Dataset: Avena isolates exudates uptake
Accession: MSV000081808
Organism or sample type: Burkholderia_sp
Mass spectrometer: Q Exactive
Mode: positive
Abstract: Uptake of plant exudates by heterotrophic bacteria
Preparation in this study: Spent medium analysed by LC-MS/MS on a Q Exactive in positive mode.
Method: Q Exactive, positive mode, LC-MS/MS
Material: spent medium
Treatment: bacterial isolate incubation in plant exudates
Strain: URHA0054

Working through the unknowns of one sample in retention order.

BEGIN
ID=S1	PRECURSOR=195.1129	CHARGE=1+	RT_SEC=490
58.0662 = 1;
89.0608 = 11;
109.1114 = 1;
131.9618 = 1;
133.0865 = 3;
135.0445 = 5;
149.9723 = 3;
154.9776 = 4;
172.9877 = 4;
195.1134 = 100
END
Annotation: By mass alone: 89.0608 C4H9O2+. Often a marker: 89.0608 (polyethylene glycol unit); isomers are possible.

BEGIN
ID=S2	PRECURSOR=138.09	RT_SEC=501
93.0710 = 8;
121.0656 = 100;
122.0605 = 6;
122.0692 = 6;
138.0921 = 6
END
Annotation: By mass alone: 122.0605 C7H8NO+.

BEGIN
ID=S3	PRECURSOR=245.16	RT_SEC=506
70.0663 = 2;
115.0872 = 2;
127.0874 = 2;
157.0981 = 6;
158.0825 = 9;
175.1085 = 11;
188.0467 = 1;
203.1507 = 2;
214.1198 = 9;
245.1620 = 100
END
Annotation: By mass alone: 157.0981 C7H13N2O2+, 127.0874 C6H11N2O+, 115.0872 C5H11N2O+.

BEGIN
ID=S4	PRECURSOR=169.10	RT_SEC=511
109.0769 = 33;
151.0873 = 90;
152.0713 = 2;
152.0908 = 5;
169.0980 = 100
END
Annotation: By mass alone: 109.0769 C6H9N2+.

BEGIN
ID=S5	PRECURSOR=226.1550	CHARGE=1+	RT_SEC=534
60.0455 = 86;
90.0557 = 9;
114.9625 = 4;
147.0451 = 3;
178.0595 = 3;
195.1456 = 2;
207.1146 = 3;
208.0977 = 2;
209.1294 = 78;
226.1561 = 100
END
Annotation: By mass alone: 90.0557 C3H8NO2+.

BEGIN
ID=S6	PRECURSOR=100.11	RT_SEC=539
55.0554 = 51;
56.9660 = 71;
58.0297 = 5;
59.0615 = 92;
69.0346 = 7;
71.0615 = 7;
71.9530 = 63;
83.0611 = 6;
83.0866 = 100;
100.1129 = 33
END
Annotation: Unknown.

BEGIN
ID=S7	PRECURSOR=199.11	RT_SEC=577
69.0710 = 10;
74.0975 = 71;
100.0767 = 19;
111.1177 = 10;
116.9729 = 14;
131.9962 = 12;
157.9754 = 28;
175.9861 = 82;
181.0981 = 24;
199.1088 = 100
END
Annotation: By mass alone: 111.1177 C8H15+, 100.0767 C5H10NO+.

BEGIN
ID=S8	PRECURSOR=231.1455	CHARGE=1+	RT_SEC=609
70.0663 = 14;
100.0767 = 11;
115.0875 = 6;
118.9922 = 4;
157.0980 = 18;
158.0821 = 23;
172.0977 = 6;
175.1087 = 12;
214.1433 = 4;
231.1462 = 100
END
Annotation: By mass alone: 172.0977 C8H14NO3+, 158.0821 C7H12NO3+, 157.0980 C7H13N2O2+, 115.0875 C5H11N2O+, 100.0767 C5H10NO+.

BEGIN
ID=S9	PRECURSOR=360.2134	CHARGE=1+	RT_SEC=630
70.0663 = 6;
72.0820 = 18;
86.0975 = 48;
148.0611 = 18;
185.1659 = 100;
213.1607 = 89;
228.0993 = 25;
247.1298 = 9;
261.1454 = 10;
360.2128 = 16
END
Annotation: By mass alone: 86.0975 C5H12N+. Often a marker: 86.0975 (leucine or isoleucine immonium); isomers are possible.

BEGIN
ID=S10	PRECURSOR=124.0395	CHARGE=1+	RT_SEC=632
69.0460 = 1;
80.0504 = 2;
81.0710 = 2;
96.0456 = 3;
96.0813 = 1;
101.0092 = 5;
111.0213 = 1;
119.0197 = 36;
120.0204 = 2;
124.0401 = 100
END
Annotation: By mass alone: 80.0504 C5H6N+.

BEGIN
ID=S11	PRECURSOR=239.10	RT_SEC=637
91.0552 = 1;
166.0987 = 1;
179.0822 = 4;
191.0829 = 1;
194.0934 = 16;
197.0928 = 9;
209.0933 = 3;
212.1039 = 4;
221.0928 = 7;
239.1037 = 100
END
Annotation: Unassigned.

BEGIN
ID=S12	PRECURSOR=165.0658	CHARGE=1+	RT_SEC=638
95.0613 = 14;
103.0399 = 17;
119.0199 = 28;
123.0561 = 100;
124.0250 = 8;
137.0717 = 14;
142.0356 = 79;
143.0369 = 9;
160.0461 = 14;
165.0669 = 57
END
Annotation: By mass alone: 137.0717 C7H9N2O+, 123.0561 C6H7N2O+, 103.0399 C4H7O3+, 95.0613 C5H7N2+.

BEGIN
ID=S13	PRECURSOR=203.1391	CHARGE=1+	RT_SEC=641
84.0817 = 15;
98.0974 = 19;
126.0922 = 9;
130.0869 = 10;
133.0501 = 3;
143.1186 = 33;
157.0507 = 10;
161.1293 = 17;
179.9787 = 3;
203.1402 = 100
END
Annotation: By mass alone: 161.1293 C7H17N2O2+, 143.1186 C7H15N2O+, 130.0869 C6H12NO2+, 126.0922 C7H12NO+, 98.0974 C6H12N+, 84.0817 C5H10N+. Often a marker: 84.0817 (lysine or pipecolate immonium); isomers are possible.

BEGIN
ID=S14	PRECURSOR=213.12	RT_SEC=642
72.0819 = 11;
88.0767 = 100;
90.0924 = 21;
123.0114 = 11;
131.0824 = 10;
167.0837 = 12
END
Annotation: By mass alone: 131.0824 C5H11N2O2+, 88.0767 C4H10NO+.

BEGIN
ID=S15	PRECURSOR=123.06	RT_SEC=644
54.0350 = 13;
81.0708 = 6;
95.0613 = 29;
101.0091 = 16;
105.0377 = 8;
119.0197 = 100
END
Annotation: No annotation.

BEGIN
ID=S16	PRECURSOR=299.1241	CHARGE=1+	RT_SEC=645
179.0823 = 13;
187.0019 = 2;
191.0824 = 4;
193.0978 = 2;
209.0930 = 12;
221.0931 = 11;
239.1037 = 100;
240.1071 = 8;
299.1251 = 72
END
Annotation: Not annotated.

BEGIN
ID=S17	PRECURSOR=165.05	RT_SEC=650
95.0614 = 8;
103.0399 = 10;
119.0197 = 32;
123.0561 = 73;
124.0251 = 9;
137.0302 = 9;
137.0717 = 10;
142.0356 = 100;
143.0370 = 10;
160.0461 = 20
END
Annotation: By mass alone: 95.0614 C5H7N2+.

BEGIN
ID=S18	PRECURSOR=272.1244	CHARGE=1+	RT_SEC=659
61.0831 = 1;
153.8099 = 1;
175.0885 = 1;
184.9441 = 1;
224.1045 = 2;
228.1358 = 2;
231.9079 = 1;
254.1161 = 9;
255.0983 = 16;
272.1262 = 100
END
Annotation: No annotation.

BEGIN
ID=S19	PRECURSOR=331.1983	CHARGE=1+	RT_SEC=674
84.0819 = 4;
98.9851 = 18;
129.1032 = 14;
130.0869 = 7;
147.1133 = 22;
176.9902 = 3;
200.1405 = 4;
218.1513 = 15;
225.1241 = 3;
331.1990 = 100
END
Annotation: By mass alone: 147.1133 C6H15N2O2+, 130.0869 C6H12NO2+, 129.1032 C6H13N2O+.

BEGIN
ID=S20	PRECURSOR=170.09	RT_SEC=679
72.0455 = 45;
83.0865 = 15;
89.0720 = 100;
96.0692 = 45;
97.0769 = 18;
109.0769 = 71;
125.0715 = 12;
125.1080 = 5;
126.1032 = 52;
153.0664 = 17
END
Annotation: By mass alone: 109.0769 C6H9N2+, 97.0769 C5H9N2+, 89.0720 C3H9N2O+.

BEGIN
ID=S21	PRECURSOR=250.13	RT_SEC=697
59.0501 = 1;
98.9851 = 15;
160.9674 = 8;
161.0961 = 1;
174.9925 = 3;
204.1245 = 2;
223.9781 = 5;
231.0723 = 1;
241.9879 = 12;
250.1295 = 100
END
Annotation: Likely inorganic or metal-containing ion. Estimated probability 0.80.

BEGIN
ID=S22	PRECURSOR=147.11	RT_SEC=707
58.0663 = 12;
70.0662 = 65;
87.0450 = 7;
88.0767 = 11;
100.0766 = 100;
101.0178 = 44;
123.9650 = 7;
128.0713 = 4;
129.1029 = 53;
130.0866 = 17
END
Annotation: No annotation.

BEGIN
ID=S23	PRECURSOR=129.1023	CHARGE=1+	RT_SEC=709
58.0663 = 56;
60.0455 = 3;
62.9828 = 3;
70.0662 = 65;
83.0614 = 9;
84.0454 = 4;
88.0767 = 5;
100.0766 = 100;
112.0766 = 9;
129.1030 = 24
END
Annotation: By mass alone: 112.0766 C6H10NO+, 100.0766 C5H10NO+, 83.0614 C4H7N2+.

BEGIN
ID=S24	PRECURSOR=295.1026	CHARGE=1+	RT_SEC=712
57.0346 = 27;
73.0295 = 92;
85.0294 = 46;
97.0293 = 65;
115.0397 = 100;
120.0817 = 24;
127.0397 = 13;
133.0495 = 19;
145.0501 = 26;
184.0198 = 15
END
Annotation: By mass alone: 127.0397 C6H7O3+, 115.0397 C5H7O3+, 97.0293 C5H5O2+, 85.0294 C4H5O2+.

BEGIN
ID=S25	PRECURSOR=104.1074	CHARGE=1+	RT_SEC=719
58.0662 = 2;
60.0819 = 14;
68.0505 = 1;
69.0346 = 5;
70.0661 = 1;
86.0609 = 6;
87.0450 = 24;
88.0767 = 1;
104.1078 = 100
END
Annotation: No annotation.

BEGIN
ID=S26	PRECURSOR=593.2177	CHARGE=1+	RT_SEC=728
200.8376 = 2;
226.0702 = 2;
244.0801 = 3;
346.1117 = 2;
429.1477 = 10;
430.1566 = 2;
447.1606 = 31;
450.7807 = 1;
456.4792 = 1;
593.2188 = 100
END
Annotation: Unknown.

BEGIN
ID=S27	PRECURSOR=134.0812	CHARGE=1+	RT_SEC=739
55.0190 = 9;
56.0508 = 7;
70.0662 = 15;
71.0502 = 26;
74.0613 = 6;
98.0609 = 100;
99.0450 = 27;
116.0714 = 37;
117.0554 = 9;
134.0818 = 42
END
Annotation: By mass alone: 117.0554 C5H9O3+, 116.0714 C5H10NO2+.

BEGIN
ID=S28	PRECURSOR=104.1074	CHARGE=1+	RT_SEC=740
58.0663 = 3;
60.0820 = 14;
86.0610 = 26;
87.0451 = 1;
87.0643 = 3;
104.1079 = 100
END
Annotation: Not annotated.

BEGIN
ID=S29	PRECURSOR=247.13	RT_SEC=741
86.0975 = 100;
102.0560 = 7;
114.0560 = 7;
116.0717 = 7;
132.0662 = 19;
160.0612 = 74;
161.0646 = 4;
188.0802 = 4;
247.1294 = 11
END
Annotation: By mass alone: 160.0612 C6H10NO4+, 132.0662 C5H10NO3+, 116.0717 C5H10NO2+, 114.0560 C5H8NO2+, 102.0560 C4H8NO2+, 86.0975 C5H12N+. Often a marker: 86.0975 (leucine or isoleucine immonium); isomers are possible.

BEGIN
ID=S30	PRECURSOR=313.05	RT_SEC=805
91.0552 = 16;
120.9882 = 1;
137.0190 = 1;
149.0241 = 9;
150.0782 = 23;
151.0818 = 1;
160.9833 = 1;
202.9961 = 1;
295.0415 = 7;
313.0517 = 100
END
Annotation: By mass alone: 91.0552 C7H7+. Often a marker: 91.0552 (benzyl or tropylium); isomers are possible.

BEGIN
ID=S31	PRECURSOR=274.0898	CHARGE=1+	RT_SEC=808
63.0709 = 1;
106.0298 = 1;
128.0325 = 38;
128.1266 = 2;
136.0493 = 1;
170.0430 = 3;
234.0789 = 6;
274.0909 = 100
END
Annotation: Unassigned.

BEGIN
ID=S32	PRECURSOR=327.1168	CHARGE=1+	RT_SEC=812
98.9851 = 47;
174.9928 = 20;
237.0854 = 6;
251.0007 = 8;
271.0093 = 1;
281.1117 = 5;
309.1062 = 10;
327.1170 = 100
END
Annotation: Unknown.

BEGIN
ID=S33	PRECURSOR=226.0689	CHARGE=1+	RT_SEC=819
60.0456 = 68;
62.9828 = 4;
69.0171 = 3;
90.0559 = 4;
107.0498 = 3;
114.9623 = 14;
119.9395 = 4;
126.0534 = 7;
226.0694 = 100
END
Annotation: By mass alone: 90.0559 C3H8NO2+.

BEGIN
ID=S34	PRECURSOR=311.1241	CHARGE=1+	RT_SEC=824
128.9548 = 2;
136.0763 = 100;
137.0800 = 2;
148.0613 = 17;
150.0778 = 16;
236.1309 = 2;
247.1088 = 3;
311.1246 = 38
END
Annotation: By mass alone: 148.0613 C5H10NO4+, 136.0763 C8H10NO+. Often a marker: 136.0763 (tyrosine immonium); isomers are possible.
